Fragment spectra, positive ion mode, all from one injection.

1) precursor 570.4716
89.060 8
118.078 9
133.086 3
133.101 4 C10H13+
150.067 16 C9H10O2+•
151.096 9 C6H15O4+
159.117 3
160.125 12 C12H16+•
161.096 90 C11H13O+
175.113 3
176.119 29 C12H16O+•
249.185 100 C16H25O2+
305.269 13 C17H37O4+
482.383 3
ID: Ion formula probably C33H64NO6+. A better scan would help confirm this. Retention time: 6.5 min.

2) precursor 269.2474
81.070 19 C6H9+
83.086 27 C6H11+
93.070 15 C7H9+
95.085 19 C7H11+
97.065 10 C6H9O+
97.101 17 C7H13+
107.085 14 C8H11+
109.101 13 C8H13+
111.080 6 C7H11O+
111.117 9 C8H15+
121.101 27 C9H13+
123.117 11 C9H15+
135.117 28 C10H15+
149.132 19
163.149 8
181.122 12
213.127 8
219.211 31 C16H27+ (loss of CH6O2)
227.143 7
228.232 100
237.185 7
237.222 22 C16H29O+ (loss of CH4O)
ID: The ion is C17H33O2+. Retention time: 6.2 min.

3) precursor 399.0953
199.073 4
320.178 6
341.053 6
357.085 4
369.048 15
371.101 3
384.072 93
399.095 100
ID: Tentative formulas, best first: C22H24BrO2+, score 0.70; C17H20ClN2O7+, score 0.10. Under C22H24BrO2+: peaks explained: 369.048 C20H18BrO2+, 357.085 C20H22BrO+, 341.053 C19H18BrO+. Retention time: 6.4 min.

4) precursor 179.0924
81.045 3
95.060 23 C5H7N2+ (loss of C3H4N2O)
96.056 5 C4H6N3+ (loss of C4H5NO)
97.040 5 C4H5N2O+ (loss of C4H6N2)
110.071 5 C5H8N3+ (loss of C3H3NO)
120.056 6 C6H6N3+ (loss of C2H5NO)
137.082 100 C6H9N4+ (loss of C2H2O)
138.066 6 C6H8N3O+ (loss of C2H3N)
161.082 4 C8H9N4+ (loss of H2O)
179.093 21 precursor
ID: Likely formula C8H10N4O ([M+H]+, ion C8H11N4O+). Retention time: 6.3 min.
Candidates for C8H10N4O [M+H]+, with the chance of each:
- N-[(Z)-1-pyrazin-2-ylethylideneamino]acetamide, CC(=O)NN=C(C)c1cnccn1 11%
- something else 89%

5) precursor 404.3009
81.070 12 C6H9+
83.049 15 C5H7O+
95.086 12 C7H11+
97.065 15 C6H9O+
101.060 23 C5H9O2+
111.044 100 C6H7O2+
115.075 60 C6H11O2+
121.101 10 C9H13+
129.018 34 C5H5O4+
129.054 69 C6H9O3+
130.022 14
135.117 12 C10H15+
143.070 71 C7H11O3+
147.065 13 C6H11O4+
157.014 17 C6H5O5+
161.081 85 C7H13O4+
177.163 14 C13H21+
185.081 11 C9H13O4+
186.084 14
195.174 19 C13H23O+
227.201 17 C14H27O2+
251.047 15
ID: Ion formula probably C21H42NO6+. Retention time: 6.2 min.

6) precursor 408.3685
83.086 11 C6H11+
85.101 100 C6H13+
89.060 29
97.101 7 C7H13+
99.117 9 C7H15+
101.096 5 C6H13O+
117.091 35 C6H13O2+
133.086 17
141.164 16 C10H21+
186.144 4
195.122 26 C8H19O5+
199.210 5
233.174 4
240.756 5
251.186 9 C12H27O5+
260.842 4
298.814 5
391.341 15 C22H47O5+ (loss of NH3)
ID: Tentatively 2-[2-[2-(2-tetradecoxyethoxy)ethoxy]ethoxy]ethanol, CCCCCCCCCCCCCCOCCOCCOCCOCCO or a related isomer (C22H46O5, [M+NH4]+). Likely class: Organooxygen compounds. Retention time: 6.6 min.
Candidates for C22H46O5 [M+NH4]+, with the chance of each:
- CCCCCCCCCCOCC(C)OCC(C)OCC(C)OCC(C)O 25%
- 2-[2-[2-(2-tetradecoxyethoxy)ethoxy]ethoxy]ethanol, CCCCCCCCCCCCCCOCCOCCOCCOCCO 14%
- 1-[2-[2-[2-(2-butoxyethoxy)ethoxy]ethoxy]ethoxy]decane, CCCCCCCCCCOCCOCCOCCOCCOCCCC 10%
- something else 51%

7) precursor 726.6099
85.101 21 C6H13+
87.044 22 C4H7O2+
89.060 31
103.075 100 C5H11O2+
121.086 8 C5H13O3+
131.070 6 C6H11O3+
133.086 5
147.102 26 C7H15O3+
155.179 4 C11H23+
287.730 4
390.941 4
404.134 4
455.341 4
463.894 4
685.431 10
726.607 7 precursor
ID: Ion formula probably C39H84NO10+. Retention time: 7.5 min.
Candidates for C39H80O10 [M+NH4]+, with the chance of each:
- CCCCCCCCCCCCCCCCCCCCOCCOCCOCCOCCOCCOCCOCCOCCOCCOC (in silico) 10%
- CCCCCCCCCCCCCCCCCCOCC(C)OCC(C)OCC(C)OCCOCCOCCOCCOCCOCCO (in silico) 3%
- something else 87%

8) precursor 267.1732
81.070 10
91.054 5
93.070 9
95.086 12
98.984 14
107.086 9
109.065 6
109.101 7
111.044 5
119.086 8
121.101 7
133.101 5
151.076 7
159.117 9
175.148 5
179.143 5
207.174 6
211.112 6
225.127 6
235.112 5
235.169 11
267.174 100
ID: Precursor loses C3H6 to 225.127, C4H8 to 211.112. Low-mass fragments fit 159.117 C12H15+, 133.101 C10H13+, 121.101 C9H13+, 119.086 C9H11+, 109.101 C8H13+, 109.065 C7H9O+, 107.086 C8H11+, 95.086 C7H11+, 93.070 C7H9+, 91.054 C7H7+, 81.070 C6H9+. Retention time: 6.1 min.

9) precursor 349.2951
85.101 24 C6H13+
89.060 100
95.086 8 C7H11+
97.101 6 C7H13+
107.086 7 C8H11+
109.101 9 C8H13+
121.101 7 C9H13+
133.086 30
145.101 8 C11H13+
151.097 6 C6H15O4+
159.117 9 C12H15+
173.096 6
173.132 6 C13H17+
177.113 7
195.123 27 C8H19O5+
201.128 6
211.147 6
271.206 7
289.218 8
299.201 7
317.213 9
331.228 6
ID: Tentatively 2-[2-[2-(2-undecoxyethoxy)ethoxy]ethoxy]ethanol, CCCCCCCCCCCOCCOCCOCCOCCO or a related isomer (C19H40O5, [M+H]+). Likely class: Organooxygen compounds. Retention time: 6.1 min.
Candidates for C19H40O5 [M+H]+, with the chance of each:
- 2-[2-[2-(2-undecoxyethoxy)ethoxy]ethoxy]ethanol, CCCCCCCCCCCOCCOCCOCCOCCO 51%
- 2-[2-[2-[2-(3-methyldecoxy)ethoxy]ethoxy]ethoxy]ethanol, CCCCCCCC(C)CCOCCOCCOCCOCCO 5%
- something else 44%

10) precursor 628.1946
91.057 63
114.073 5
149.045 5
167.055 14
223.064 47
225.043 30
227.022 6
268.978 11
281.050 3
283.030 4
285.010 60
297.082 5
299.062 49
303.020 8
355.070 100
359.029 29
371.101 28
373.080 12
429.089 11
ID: Likely siloxane background ion. Retention time: 6.8 min.

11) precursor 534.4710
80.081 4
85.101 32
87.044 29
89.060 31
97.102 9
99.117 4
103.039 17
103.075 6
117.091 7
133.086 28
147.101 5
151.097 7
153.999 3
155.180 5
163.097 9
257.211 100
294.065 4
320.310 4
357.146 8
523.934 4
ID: Tentative formulas, best first: C30H64NO6+, score 0.24. Low-mass fragments fit 163.097 C7H15O4+, 151.097 C6H15O4+, 133.086 C6H13O3+, 117.091 C6H13O2+, 103.075 C5H11O2+, 103.039 C4H7O3+, 97.102 C7H13+, 89.060 C4H9O2+, 87.044 C4H7O2+, 85.101 C6H13+. Retention time: 7.1 min.

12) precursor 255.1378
81.070 2 C6H9+
83.086 2 C6H11+
95.086 3 C7H11+
99.081 3 C6H11O+
107.086 2 C8H11+
109.101 3 C8H13+
121.101 2 C9H13+
125.096 4 C8H13O+
135.117 1 C10H15+
139.111 2 C9H15O+
149.096 4 C10H13O+
167.106 3 C10H15O2+ (loss of C7H4)
171.117 4 C13H15+ (loss of C4H4O2)
181.102 2 C14H13+ (loss of C3H6O2)
185.097 2 C13H13O+ (loss of C4H6O)
195.117 2 C15H15+ (loss of C2H4O2)
199.112 4 C14H15O+ (loss of C3H4O)
213.128 2 C15H17O+ (loss of C2H2O)
223.169 19
237.164 2
240.115 4 C16H16O2+•
255.138 100 precursor
ID: Ion formula probably C17H19O2+. Retention time: 6.1 min.

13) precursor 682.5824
85.101 14 C6H13+
87.044 22 C4H7O2+
89.060 23
103.075 100 C5H11O2+
121.086 9 C5H13O3+
133.086 4
147.101 25 C7H15O3+
163.097 5 C7H15O4+
682.590 8 precursor
ID: Likely formula C37H76O9 ([M+NH4]+, ion C37H80NO9+). Retention time: 7.5 min.

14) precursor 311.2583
79.054 16 C6H7+
81.070 45 C6H9+
83.085 33 C6H11+
93.070 29 C7H9+
95.085 62 C7H11+
97.101 18 C7H13+
107.085 30 C8H11+
109.101 37 C8H13+
113.096 11 C7H13O+
121.101 32 C9H13+
123.117 21 C9H15+
131.086 12 C10H11+
135.117 26 C10H15+
137.133 16 C10H17+
149.133 20 C11H17+
153.127 55 C10H17O+
209.116 12
233.226 17 C17H29+ (loss of C2H6O3)
243.212 15
251.237 23 C17H31O+ (loss of C2H4O2)
261.221 22 C18H29O+ (loss of CH6O2)
279.232 100 C18H31O2+ (loss of CH4O)
ID: Probably FA 18:2;O methyl ester, C19H34O3, as [M+H]+. Retention time: 6.4 min.

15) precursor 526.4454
89.060 4
107.070 4
118.078 11 C9H10+•
133.101 6 C10H13+
150.068 20 C9H10O2+•
160.125 12 C12H16+•
161.096 87 C11H13O+
175.112 4
176.119 23 C12H16O+•
249.185 100 C16H25O2+
261.242 5 C15H33O3+
ID: Ion formula probably C31H60NO5+. A better scan would help confirm this. Retention time: 6.8 min.

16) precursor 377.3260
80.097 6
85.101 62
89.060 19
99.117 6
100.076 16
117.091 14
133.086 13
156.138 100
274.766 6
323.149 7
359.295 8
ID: The ion is C21H45O5+. This ion alone may not settle the call. Much of the strong signal is not assigned to this ion. Retention time: 6.5 min.

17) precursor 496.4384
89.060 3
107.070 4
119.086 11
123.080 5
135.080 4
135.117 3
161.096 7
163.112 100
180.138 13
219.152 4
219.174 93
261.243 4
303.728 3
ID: Low-mass fragments fit 163.112 C11H15O+, 123.080 C8H11O+, 119.086 C9H11+. Retention time: 7.3 min.

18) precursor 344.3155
88.076 56 C4H10NO+
106.086 100 C4H12NO2+
283.263 23 C18H35O2+ (loss of C2H7NO)
326.306 3
344.316 17 precursor
ID: Likely N,N-bis(2-hydroxyethyl)hexadecanamide, CCCCCCCCCCCCCCCC(=O)N(CCO)CCO or a close isomer (C20H41NO3, [M+H]+). Likely class: Fatty Acyls. Retention time: 6.3 min.
Candidates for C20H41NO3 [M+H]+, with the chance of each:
- N,N-bis(2-hydroxyethyl)hexadecanamide, CCCCCCCCCCCCCCCC(=O)N(CCO)CCO 78%
- something else 22%

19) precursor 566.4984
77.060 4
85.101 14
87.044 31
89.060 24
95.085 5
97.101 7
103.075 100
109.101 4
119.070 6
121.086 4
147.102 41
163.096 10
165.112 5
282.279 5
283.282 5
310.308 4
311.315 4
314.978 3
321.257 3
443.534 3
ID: Low-mass fragments fit 147.102 C7H15O3+, 119.070 C5H11O3+, 103.075 C5H11O2+, 97.101 C7H13+, 89.060 C4H9O2+, 87.044 C4H7O2+, 85.101 C6H13+. Retention time: 6.5 min.

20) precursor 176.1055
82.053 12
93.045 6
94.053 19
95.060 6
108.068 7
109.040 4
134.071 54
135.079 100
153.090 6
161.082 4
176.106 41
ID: Low-mass fragments fit 134.071 C7H8N3+. Retention time: 7.0 min.

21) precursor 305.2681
85.101 16 C6H13+
89.060 100
91.054 7 C7H7+
92.057 5
107.070 5 C4H11O3+
133.086 14
151.097 33 C6H15O4+
155.891 4
197.870 4
205.120 5
217.196 5
ID: Tentatively 2-[2-(2-undecoxyethoxy)ethoxy]ethanol, CCCCCCCCCCCOCCOCCOCCO or a related isomer (C17H36O4, [M+H]+). Likely class: Organooxygen compounds. Retention time: 6.9 min.
Candidates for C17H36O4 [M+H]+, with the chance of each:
- 2-[2-(2-undecoxyethoxy)ethoxy]ethanol, CCCCCCCCCCCOCCOCCOCCO 45%
- 2-[2-[2-(8-methyldecoxy)ethoxy]ethoxy]ethanol, CCC(C)CCCCCCCOCCOCCOCCO 4%
- 2-[2-[2-(2-methyldecoxy)ethoxy]ethoxy]ethanol, CCCCCCCCC(C)COCCOCCOCCO 3%
- something else 48%

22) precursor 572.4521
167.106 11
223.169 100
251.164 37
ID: Ion formula probably C29H64NO9+. The selected precursor is its M+2 isotope peak. Retention time: 6.4 min.

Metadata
Source given for the study: environmental samples
Mass spectrometer: Q Exactive
Preparation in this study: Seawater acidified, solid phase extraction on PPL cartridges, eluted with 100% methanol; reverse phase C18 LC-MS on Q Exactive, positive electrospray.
Extract: solid phase extraction (PPL), methanol
Method: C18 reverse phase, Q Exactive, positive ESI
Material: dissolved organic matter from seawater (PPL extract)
Dataset: Lab ETNP 2017 and 2018
